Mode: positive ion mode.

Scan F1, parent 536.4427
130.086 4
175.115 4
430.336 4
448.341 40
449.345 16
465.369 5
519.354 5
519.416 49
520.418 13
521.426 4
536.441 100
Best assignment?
Ion C31H58N3O4+, likely [M+H]+ of C31H57N3O4; structure open. Retention 220 s.

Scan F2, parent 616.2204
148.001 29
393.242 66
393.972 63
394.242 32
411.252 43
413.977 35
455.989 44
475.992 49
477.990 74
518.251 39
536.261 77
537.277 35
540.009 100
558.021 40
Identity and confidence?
The ion is C26H43NNaO10S2+. A better scan would help confirm this. Some main peaks are unassigned, so the spectrum may be mixed. Retention 229 s.

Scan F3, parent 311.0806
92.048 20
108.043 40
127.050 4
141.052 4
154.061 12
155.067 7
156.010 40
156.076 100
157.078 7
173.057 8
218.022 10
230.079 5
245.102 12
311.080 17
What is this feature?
Likely Sulfadimethoxine, COc1cc(NS(=O)(=O)c2ccc(N)cc2)nc(OC)n1 (C12H14N4O4S, [M+H]+). Class: Benzene and substituted derivatives. Retention 235 s.
Assigned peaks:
- m/z 311.080 precursor
- m/z 245.102 C12H13N4O2+ loss of H2O2S
- m/z 218.022 C6H8N3O4S+ (piece *S(=O)(=O)Nc1cc(OC)nc(OC)n1)
- m/z 156.076 C6H10N3O2+ (piece *Nc1cc(OC)nc(OC)n1)
- m/z 156.010 C6H6NO2S+ (piece *S(=O)(=O)c1ccc(N)cc1)
- m/z 154.061 C6H8N3O2+ (piece *Nc1cc(OC)nc(OC)n1)
- m/z 127.050 C5H7N2O2+
- m/z 108.043 C6H6NO+
- m/z 92.048 C6H6N+ (piece *c1ccc(N)cc1)
Possible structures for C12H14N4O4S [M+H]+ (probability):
- Sulfadimethoxine, COc1cc(NS(=O)(=O)c2ccc(N)cc2)nc(OC)n1 0.79
- sulphamoprine, COc1cc(OC)nc(NS(=O)(=O)c2ccc(N)cc2)n1 0.09
- Sulfadoxine, COc1ncnc(NS(=O)(=O)c2ccc(N)cc2)c1OC 0.05
- something else 0.07

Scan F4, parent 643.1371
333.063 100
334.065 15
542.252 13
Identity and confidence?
Best ion formula, uncertain: C24H28N8NaO8S2+. A better scan would help confirm this. Retention 236 s.

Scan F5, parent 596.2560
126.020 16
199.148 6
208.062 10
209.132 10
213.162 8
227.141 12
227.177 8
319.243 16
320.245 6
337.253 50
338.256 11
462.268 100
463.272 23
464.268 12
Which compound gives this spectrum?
[M+H]+ of C26H45NO10S2; a weak lead is 3-Sulfocholyltaurine, CC(CCC(=O)NCCS(=O)(=O)O)C1CCC2C3C(O)CC4CC(OS(=O)(=O)O)CCC4(C)C3CC(O)C12C or something close to it. Retention 236 s.
Assigned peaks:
- m/z 337.253 C21H37OS+
- m/z 319.243 C21H35S+
- m/z 227.141 C16H19O+
- m/z 213.162 C16H21+
- m/z 209.132 C16H17+
- m/z 208.062 C7H14NO4S+
- m/z 199.148 C15H19+
- m/z 126.020 C2H8NO3S+
Possible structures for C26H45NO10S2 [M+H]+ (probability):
- 3-Sulfocholyltaurine, CC(CCC(=O)NCCS(=O)(=O)O)C1CCC2C3C(O)CC4CC(OS(=O)(=O)O)CCC4(C)C3CC(O)C12C 0.40
- CC(CCC(=O)NCCS(=O)(=O)O)C1CCC2C3C(OS(=O)(=O)O)CC4CC(O)CCC4(C)C3CC(O)C12C 0.13
- CC(CCC(=O)NCCS(=O)(=O)O)C1CCC2C3C(OS(=O)(=O)O)C(O)C4CC(O)CCC4(C)C3CCC12C 0.06
- something else 0.41

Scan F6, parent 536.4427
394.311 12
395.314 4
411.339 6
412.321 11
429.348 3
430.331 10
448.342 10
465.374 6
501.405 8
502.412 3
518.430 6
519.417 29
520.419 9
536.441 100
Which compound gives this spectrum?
Ion C31H58N3O4+, likely [M+H]+ of C31H57N3O4; structure open. Retention 242 s.

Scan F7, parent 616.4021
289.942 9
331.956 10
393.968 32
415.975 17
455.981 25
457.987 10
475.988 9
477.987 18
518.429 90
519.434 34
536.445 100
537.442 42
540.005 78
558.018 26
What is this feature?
Ion C31H58N3O7S+, likely [M+H]+ of C31H57N3O7S; structure open. Some main peaks are unassigned, so the spectrum may be mixed. Retention 243 s.

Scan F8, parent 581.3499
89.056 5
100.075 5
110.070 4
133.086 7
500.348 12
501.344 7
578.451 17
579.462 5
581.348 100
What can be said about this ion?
Small ions: 133.086 C6H13O3+, 110.070 C5H8N3+, 100.075 C5H10NO+. No confident formula. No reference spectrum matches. Retention 245 s.

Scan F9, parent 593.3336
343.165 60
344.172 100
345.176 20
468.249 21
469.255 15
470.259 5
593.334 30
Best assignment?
Ion C33H45N4O6+, likely [M+H]+ of C33H44N4O6; structure open. Retention 248 s.
Assigned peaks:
- m/z 593.334 precursor
- m/z 469.255 C28H37O6+
- m/z 344.172 C19H24N2O4+•
- m/z 343.165 C19H23N2O4+
Possible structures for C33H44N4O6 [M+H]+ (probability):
- CCC1=C(C)C(Cc2[nH]c(C=C3N=C(CC4NC(=O)C(C)C4CC)C(C)=C3CCC(=O)O)c(CCC(=O)O)c2C)NC1=O (in silico) 0.16
- something else 0.84

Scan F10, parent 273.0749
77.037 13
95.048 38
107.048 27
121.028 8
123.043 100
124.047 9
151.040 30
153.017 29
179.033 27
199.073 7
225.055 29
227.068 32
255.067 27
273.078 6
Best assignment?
[M+H]+ of C15H12O5; best candidate, uncertain: BIDD:ER0071, O=C1c2c(O)cc(O)cc2OCC1c1ccc(O)cc1. Retention 255 s.
Assigned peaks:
- m/z 179.033 C9H7O4+ loss of C6H6O
- m/z 153.017 C7H5O4+
- m/z 123.043 C7H7O2+
- m/z 121.028 C7H5O2+
- m/z 107.048 C7H7O+
- m/z 95.048 C6H7O+
Possible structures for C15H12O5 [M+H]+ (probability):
- BIDD:ER0071, O=C1c2c(O)cc(O)cc2OCC1c1ccc(O)cc1 0.52
- 6-Hydroxydihydrodaidzein, O=C1c2cc(O)c(O)cc2OCC1c1ccc(O)cc1 0.18
- 8-Hydroxydihydrodaidzein, O=C1c2ccc(O)c(O)c2OCC1c1ccc(O)cc1 0.05
- 7,8-dihydroxy-3-(4-hydroxyphenyl)-3,4-dihydrochromen-2-one, O=C1Oc2c(ccc(O)c2O)CC1c1ccc(O)cc1 0.04
- something else 0.21

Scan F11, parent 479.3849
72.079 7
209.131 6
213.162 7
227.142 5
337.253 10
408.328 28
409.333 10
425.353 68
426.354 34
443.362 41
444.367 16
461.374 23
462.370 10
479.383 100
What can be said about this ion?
The ion is C28H51N2O4+. Retention 263 s.

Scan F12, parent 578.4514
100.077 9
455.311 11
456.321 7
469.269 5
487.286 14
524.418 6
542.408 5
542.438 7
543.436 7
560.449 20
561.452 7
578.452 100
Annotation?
Best ion formula, uncertain: C33H60N3O5+. Retention 265 s.

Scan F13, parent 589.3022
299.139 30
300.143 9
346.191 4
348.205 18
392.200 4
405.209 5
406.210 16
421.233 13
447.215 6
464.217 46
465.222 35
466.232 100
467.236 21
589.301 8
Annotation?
Ion C33H41N4O6+, likely [M+H]+ of C33H40N4O6; structure open. Class: Tetrapyrroles and derivatives. Retention 280 s.
Assigned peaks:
- m/z 589.301 precursor
- m/z 465.222 C26H31N3O5+•
- m/z 447.215 C28H31O5+
- m/z 421.233 C25H31N3O3+•
- m/z 406.210 C24H28N3O3+
- m/z 392.200 C28H26NO+
- m/z 348.205 C22H26N3O+
- m/z 299.139 C20H17N3+•
Possible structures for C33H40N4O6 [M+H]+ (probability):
- CC=C1C(=CC2=NC(=Cc3[nH]c(CC4NC(=O)C(CC)=C4C)c(C)c3CCC(=O)O)C(CCC(=O)O)=C2C)NC(=O)C1C (in silico) 0.13
- something else 0.87

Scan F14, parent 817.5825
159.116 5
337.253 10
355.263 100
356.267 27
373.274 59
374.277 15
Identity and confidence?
The ion is C48H81O10+. A better scan would help confirm this. Retention 288 s.

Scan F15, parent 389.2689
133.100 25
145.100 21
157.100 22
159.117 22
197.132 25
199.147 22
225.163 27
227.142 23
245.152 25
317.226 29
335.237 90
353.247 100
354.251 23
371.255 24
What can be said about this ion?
Likely 7-Ketodeoxycholic acid, CC(CCC(=O)O)C1CCC2C3C(=O)CC4CC(O)CCC4(C)C3CC(O)C12C (C24H38O5, [M+H-H2O]+). Retention 294 s.
Assigned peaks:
- m/z 371.255 C24H35O3+ loss of H2O
- m/z 353.247 C24H33O2+ loss of 2 H2O
- m/z 335.237 C24H31O+ loss of 3 H2O
- m/z 245.152 C16H21O2+
- m/z 227.142 C16H19O+
- m/z 225.163 C17H21+
- m/z 199.147 C15H19+
- m/z 197.132 C15H17+
- m/z 159.117 C12H15+
- m/z 157.100 C12H13+
- m/z 145.100 C11H13+
- m/z 133.100 C10H13+
Possible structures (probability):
- 7-Ketodeoxycholic acid, CC(CCC(=O)O)C1CCC2C3C(=O)CC4CC(O)CCC4(C)C3CC(O)C12C as [M+H-H2O]+ 0.74
- 9(11),(5beta)-Cholenic acid-3alpha-ol-12-one, CC(CCC(=O)O)C1CCC2C3CCC4CC(O)CCC4(C)C3=CC(=O)C12C as [M+H]+ 0.04
- something else 0.22

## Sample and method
Species: Mus musculus
Acquired on: maXis
This injection: extract: 50% methanol; genotype: ChAT-Cre; material: fecal pellet; treatment: control (no stimulation); method: C18 UHPLC maXis positive; latitude and longitude as deposited: 34.15 N, 118.14 W; time: post-injection day 5
Title: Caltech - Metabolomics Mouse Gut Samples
